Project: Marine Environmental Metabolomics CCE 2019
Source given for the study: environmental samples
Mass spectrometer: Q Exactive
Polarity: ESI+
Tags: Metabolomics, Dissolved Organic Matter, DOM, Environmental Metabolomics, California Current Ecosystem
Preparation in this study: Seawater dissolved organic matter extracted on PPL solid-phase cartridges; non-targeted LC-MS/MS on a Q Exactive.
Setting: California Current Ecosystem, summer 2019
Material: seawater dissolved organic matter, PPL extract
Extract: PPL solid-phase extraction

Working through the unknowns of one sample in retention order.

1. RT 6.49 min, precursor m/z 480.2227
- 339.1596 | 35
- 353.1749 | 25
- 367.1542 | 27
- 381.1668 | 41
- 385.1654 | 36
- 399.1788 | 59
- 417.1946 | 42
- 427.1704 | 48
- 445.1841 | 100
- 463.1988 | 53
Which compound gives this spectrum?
Mass differences fit NH3 to 463.1988. Ion formula C24H34NO9+; adduct and structure open. (p = 0.99)

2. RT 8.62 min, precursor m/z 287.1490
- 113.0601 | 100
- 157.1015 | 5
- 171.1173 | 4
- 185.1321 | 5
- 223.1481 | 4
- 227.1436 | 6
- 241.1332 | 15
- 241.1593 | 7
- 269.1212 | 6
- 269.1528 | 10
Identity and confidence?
Ion formula probably C14H23O6+. (p = 0.57).
Structure candidates for C14H22O6 [M+H]+, most likely first: C=C(C)C(=O)OCCOCCOCCOC(=O)C(=C)C, p=0.46 | other, p=0.54

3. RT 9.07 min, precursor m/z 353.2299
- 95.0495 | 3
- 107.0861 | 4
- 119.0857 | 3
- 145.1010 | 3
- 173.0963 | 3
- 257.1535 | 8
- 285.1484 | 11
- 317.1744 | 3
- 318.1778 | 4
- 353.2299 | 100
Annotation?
Fragments with one fitting formula: 119.0857 C9H11+, 107.0861 C8H11+, 95.0495 C6H7O+.

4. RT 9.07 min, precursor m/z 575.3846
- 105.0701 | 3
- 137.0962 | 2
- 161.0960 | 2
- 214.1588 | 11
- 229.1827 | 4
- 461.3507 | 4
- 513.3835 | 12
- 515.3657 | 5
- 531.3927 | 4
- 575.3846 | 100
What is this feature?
Mass differences fit C2H4O2 to 515.3657. Fragments with one fitting formula: 137.0962 C9H13O+, 105.0701 C8H9+.

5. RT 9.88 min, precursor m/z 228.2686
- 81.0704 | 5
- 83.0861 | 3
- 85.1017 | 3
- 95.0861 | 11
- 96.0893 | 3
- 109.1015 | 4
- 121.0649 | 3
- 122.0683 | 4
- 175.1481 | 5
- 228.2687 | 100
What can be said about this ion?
Ion formula probably C15H34N+.

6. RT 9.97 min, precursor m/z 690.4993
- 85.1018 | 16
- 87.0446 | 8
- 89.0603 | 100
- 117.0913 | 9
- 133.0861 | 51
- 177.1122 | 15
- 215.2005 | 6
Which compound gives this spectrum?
Tentatively CCCCCCCCCOCCOCCOCCOCCOCCOCCOCCOCCOCCOCCOCCOCCO (C33H68O13, [M+NH4]+). (p = 0.51).
Structure candidates for C33H68O13 [M+NH4]+, most likely first: CCCCCCCCCOCCOCCOCCOCCOCCOCCOCCOCCOCCOCCOCCOCCO, p=0.51 | other, p=0.49

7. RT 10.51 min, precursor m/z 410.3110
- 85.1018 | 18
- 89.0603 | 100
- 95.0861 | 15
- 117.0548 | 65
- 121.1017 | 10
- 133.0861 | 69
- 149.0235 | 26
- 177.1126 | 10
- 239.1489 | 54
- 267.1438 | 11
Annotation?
Ion formula probably C20H44NO7+. (p = 0.54)

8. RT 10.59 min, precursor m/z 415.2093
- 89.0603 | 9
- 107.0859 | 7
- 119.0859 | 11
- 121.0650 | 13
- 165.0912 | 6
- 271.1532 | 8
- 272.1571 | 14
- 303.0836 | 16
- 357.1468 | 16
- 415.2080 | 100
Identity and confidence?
Fragments with one fitting formula: 121.0650 C8H9O+, 119.0859 C9H11+, 107.0859 C8H11+, 89.0603 C4H9O2+.

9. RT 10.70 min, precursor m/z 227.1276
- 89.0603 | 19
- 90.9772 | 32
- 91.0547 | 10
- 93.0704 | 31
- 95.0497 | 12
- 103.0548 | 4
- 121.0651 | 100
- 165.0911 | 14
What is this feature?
C12H19O4+; most likely C12H18O4 as [M+H]+. No structure assigned. (p = 0.79).
Structure candidates for C12H18O4 [M+H]+, most likely first: 2-[2-(2-phenoxyethoxy)ethoxy]ethanol, OCCOCCOCCOc1ccccc1, p=0.47 | other, p=0.53

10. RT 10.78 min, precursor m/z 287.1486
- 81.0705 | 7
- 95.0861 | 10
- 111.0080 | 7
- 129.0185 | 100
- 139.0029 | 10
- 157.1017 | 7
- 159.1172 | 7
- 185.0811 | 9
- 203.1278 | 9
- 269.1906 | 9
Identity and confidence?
C14H23O6+; most likely C14H22O6 as [M+H]+. No structure assigned. (p = 0.82)

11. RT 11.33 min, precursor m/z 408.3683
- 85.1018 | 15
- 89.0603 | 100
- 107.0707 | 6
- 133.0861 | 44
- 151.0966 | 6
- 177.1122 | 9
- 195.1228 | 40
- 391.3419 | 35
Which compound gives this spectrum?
Tentatively 2-[2-[2-(2-tetradecoxyethoxy)ethoxy]ethoxy]ethanol, CCCCCCCCCCCCCCOCCOCCOCCOCCO or a related isomer (C22H46O5, [M+NH4]+). (p = 0.69).
Structure candidates for C22H46O5 [M+NH4]+, most likely first: 2-[2-[2-(2-tetradecoxyethoxy)ethoxy]ethoxy]ethanol, CCCCCCCCCCCCCCOCCOCCOCCOCCO, p=0.69 | other, p=0.31
